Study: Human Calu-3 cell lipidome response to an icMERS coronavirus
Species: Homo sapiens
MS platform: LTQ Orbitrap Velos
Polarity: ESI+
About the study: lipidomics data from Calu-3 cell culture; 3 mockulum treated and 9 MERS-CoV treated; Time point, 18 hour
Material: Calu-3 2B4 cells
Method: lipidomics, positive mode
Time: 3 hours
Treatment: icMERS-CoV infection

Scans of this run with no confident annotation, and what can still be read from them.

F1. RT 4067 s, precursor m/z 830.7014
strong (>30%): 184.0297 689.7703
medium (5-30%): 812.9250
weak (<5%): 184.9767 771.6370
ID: Tentative composition C48H97NO7P+. A better scan would help confirm this.

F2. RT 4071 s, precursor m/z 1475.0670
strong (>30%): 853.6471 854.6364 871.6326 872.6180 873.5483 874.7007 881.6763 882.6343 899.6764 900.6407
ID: Tentative composition C81H154NO17P2+. A better scan would help confirm this. Some main peaks are unassigned, so the spectrum may be mixed.

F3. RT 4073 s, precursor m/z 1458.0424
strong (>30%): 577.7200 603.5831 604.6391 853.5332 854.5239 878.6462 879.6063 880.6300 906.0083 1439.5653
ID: Tentative composition C81H151O17P2+. Another ion of the same compound would help confirm this. Some main peaks are unassigned, so the spectrum may be mixed.

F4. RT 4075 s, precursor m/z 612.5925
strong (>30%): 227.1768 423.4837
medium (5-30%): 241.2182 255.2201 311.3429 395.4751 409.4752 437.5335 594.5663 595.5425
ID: Tentative composition C38H78NO4+. A better scan would help confirm this.

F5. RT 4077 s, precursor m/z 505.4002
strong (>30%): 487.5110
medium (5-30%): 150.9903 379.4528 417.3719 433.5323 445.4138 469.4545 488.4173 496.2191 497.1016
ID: Tentative composition C30H53N2O4+. A better scan would help confirm this.

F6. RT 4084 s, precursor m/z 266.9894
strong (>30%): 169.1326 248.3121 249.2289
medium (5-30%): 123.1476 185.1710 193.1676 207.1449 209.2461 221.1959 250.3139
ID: Reads as inorganic or metal-containing ion. A better scan would help confirm this.

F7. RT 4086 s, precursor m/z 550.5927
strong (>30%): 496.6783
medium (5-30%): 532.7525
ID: Tentative composition C37H76NO+. A better scan would help confirm this.

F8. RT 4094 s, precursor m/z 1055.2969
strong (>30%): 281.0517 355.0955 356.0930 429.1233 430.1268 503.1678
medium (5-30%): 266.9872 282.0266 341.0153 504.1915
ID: Reads as siloxane background ion. A better scan would help confirm this.

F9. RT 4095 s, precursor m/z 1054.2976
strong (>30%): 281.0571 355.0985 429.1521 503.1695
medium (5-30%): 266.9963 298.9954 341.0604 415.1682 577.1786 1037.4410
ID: Reads as siloxane background ion. A better scan would help confirm this.

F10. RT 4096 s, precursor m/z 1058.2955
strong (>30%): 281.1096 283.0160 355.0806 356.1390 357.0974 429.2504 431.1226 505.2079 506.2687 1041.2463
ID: Reads as siloxane background ion. A better scan would help confirm this.

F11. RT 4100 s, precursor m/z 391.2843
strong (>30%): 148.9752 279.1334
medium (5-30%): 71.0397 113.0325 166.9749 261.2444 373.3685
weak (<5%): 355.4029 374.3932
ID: Tentative composition C24H39O4+. A better scan would help confirm this. Some main peaks are unassigned, so the spectrum may be mixed.

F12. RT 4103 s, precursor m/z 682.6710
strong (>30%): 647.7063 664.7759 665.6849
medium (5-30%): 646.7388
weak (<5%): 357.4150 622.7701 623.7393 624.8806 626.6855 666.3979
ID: Tentative composition C43H88NO4+. Some main peaks are unassigned, so the spectrum may be mixed.

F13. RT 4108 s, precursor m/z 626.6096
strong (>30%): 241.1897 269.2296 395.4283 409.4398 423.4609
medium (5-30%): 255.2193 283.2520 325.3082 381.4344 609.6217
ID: Tentative composition C39H80NO4+. A better scan would help confirm this.

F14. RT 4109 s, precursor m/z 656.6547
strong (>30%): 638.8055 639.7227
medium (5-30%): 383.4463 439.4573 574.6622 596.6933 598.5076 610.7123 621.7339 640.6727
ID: Tentative composition C41H86NO4+. A better scan would help confirm this.

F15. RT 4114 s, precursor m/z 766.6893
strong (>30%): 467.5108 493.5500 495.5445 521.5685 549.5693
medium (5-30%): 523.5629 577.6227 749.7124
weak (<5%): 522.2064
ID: Composition C47H92NO6+; not identified further. A better scan would help confirm this.

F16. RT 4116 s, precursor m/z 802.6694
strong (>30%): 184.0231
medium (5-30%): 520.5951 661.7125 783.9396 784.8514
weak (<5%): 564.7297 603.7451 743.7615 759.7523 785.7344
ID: Tentative composition C46H93NO7P+. A better scan would help confirm this.

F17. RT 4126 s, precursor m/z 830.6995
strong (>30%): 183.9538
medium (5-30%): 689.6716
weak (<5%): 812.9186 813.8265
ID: Tentative composition C48H97NO7P+. A better scan would help confirm this.

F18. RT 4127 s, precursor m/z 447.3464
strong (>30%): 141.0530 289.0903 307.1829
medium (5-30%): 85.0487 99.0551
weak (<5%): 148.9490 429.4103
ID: Composition C28H47O4+; not identified further. A better scan would help confirm this. Some main peaks are unassigned, so the spectrum may be mixed.

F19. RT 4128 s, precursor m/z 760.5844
strong (>30%): 184.0152 [C7H7NO3P+]
weak (<5%): 619.7637 742.0040 742.8945
ID: Probably PC 34:1, C42H82NO8P, as [M+H]+.

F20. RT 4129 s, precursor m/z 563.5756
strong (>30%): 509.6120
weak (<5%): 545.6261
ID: Reads as inorganic or metal-containing ion. A better scan would help confirm this.

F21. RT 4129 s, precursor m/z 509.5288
strong (>30%): 95.0854 [C7H11+] 97.1011 [C7H13+] 103.0753 [C5H11O2+] 121.1014 [C9H13+] 125.0963 [C8H13O+] 135.1172 [C10H15+] 139.1121 [C9H15O+] 149.1327 [C11H17+] 163.1485 [C12H19+] 509.5306 [C34H69O2+ (precursor)]
ID: Tentatively Methyl Tritriacontanoate, CCCCCCCCCCCCCCCCCCCCCCCCCCCCCCCCC(=O)OC or a related isomer (C34H68O2, [M+H]+). Class: Fatty Acyls.
Structure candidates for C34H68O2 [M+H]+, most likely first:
- Methyl Tritriacontanoate, CCCCCCCCCCCCCCCCCCCCCCCCCCCCCCCCC(=O)OC: 0.14
- decyl tetracosanoate, CCCCCCCCCCCCCCCCCCCCCCCC(=O)OCCCCCCCCCC: 0.08
- octyl hexacosanoate, CCCCCCCCCCCCCCCCCCCCCCCCCC(=O)OCCCCCCCC: 0.06
- something else: 0.72

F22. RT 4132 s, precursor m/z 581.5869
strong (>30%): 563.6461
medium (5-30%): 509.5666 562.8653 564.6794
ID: Tentative composition C38H77O3+. Another ion of the same compound would help confirm this.

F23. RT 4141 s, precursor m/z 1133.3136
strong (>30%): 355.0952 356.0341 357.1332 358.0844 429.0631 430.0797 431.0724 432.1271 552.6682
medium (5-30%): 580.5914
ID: Reads as siloxane background ion. A better scan would help confirm this.

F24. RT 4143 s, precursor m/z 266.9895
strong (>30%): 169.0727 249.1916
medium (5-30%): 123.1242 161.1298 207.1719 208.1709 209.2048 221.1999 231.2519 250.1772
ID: Reads as inorganic or metal-containing ion. A better scan would help confirm this.

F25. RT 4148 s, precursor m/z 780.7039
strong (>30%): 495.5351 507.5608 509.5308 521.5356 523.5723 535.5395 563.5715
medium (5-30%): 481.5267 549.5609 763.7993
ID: Tentative composition C48H94NO6+. A better scan would help confirm this.

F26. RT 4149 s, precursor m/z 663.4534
strong (>30%): 495.2661 [C30H40O4P+ (loss of C12H24)] 551.3293 [C34H48O4P+ (loss of C8H16)]
medium (5-30%): 439.2035 [C26H32O4P+] 607.3915 [C38H56O4P+ (loss of C4H8)]
weak (<5%): 663.4587 [C42H64O4P+ (precursor)]
ID: Likely Tris(2,4-di-tert-butylphenyl)phosphate, CC(C)(C)c1ccc(OP(=O)(Oc2ccc(C(C)(C)C)cc2C(C)(C)C)Oc2ccc(C(C)(C)C)cc2C(C)(C)C)c(C(C)(C)C)c1 or a close isomer (C42H63O4P, [M+H]+). Class: Organic phosphoric acids and derivatives.
Structure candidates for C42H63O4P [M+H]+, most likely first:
- Tris(2,4-di-tert-butylphenyl)phosphate, CC(C)(C)c1ccc(OP(=O)(Oc2ccc(C(C)(C)C)cc2C(C)(C)C)Oc2ccc(C(C)(C)C)cc2C(C)(C)C)c(C(C)(C)C)c1: 0.40
- tris(3,5-ditert-butylphenyl) phosphate, CC(C)(C)c1cc(OP(=O)(Oc2cc(C(C)(C)C)cc(C(C)(C)C)c2)Oc2cc(C(C)(C)C)cc(C(C)(C)C)c2)cc(C(C)(C)C)c1: 0.04
- something else: 0.56

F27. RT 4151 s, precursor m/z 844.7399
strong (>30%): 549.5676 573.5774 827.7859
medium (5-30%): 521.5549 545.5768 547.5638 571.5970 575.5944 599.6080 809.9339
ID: Tentative composition C53H98NO6+.

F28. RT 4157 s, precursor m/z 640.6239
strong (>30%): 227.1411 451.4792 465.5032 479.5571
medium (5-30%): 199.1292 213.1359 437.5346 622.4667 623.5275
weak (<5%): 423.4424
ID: Tentative composition C40H82NO4+.

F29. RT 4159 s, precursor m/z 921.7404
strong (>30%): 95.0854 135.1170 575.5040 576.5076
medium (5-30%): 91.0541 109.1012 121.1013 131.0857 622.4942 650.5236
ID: By mass alone: 135.1170 C10H15+, 131.0857 C10H11+, 121.1013 C9H13+, 109.1012 C8H13+, 95.0854 C7H11+, 91.0541 C7H7+. Possible markers: 91.0541 (benzyl or tropylium).

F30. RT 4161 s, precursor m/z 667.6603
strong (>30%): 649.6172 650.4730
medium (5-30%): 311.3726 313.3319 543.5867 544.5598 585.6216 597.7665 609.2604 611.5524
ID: Tentative composition C43H87O4+. A better scan would help confirm this. Some main peaks are unassigned, so the spectrum may be mixed.

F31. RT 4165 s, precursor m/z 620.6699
strong (>30%): 620.6716 [C42H86NO+ (precursor)]
medium (5-30%): 284.2956 [C18H38NO+] 340.3583 [C22H46NO+]
weak (<5%): 312.3267 [C20H42NO+]
ID: Tentative composition C42H86NO+.
Structure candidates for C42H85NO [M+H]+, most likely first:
- N-icosyldocosanamide, CCCCCCCCCCCCCCCCCCCCCC(=O)NCCCCCCCCCCCCCCCCCCCC: 0.30
- N-docosylicosanamide, CCCCCCCCCCCCCCCCCCCCCCNC(=O)CCCCCCCCCCCCCCCCCCC: 0.12
- N-tetracosyloctadecanamide, CCCCCCCCCCCCCCCCCCCCCCCCNC(=O)CCCCCCCCCCCCCCCCC: 0.06
- something else: 0.52

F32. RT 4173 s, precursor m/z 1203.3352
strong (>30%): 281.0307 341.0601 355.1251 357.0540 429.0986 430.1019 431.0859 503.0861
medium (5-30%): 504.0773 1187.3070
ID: Reads as siloxane background ion. A better scan would help confirm this.

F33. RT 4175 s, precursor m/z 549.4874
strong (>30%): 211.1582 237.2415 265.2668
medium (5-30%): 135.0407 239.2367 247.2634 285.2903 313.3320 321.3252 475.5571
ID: Composition C35H65O4+; not identified further. A better scan would help confirm this.

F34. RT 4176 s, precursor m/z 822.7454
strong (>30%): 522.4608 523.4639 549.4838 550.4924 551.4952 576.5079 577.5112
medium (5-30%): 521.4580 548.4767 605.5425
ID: Tentative composition C51H98NO6+. What was isolated is the M+2 isotope of that ion.
